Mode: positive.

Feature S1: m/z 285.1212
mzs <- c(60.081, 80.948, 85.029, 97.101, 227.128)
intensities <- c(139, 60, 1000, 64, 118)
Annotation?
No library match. No formula scored well. By mass alone: 97.101 C7H13+, 85.029 C4H5O2+, 60.081 C3H10N+. Commonly read as 85.029 (the acylcarnitine marker), though other structures fit. Observed at 188 s.

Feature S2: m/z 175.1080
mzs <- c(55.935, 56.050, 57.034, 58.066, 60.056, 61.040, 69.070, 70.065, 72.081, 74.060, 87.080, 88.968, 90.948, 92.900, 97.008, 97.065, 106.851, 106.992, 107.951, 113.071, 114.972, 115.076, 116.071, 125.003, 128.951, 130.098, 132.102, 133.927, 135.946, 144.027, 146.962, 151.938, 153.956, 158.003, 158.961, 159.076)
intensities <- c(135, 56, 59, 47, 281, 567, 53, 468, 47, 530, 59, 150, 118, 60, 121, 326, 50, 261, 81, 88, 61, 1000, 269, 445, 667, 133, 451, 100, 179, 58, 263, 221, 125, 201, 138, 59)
label <- c(NA, "C3H6N+", "C3H5O+", "C3H8N+", NA, NA, "C5H9+", "C4H8N+", "C4H10N+", "C3H8NO+", "C5H11O+", NA, NA, NA, NA, "C6H9O+", NA, NA, NA, "C5H9N2O+", NA, "C6H11O2+", "C5H10NO2+", NA, NA, NA, "C6H14NO2+", NA, NA, NA, NA, NA, NA, NA, NA, "C6H11N2O3+")
Which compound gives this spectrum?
C7H15N2O3+; most likely C7H14N2O3 as [M+H]+. No structure assigned. Observed at 42 s.

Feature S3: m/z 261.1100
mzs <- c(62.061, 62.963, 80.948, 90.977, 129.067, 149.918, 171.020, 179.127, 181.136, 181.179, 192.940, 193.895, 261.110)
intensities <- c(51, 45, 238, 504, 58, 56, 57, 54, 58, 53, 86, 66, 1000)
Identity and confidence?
Ion formula C13H18NaO4+; adduct and structure open. Another ion of the same compound would help confirm this. Observed at 225 s.

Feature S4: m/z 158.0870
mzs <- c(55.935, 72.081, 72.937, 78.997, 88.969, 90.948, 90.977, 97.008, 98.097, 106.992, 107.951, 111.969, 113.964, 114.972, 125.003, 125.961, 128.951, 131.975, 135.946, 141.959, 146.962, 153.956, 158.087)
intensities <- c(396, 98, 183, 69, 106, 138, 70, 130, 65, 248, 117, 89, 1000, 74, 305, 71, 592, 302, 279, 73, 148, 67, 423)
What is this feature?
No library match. No formula scored well. By mass alone: 98.097 C6H12N+. Observed at 40 s.

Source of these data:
Organism or sample type: Homo sapiens
Instrument: Q Exactive
Material: serum
Data set: U19 T1000 Serum Untargeted Metabolomics
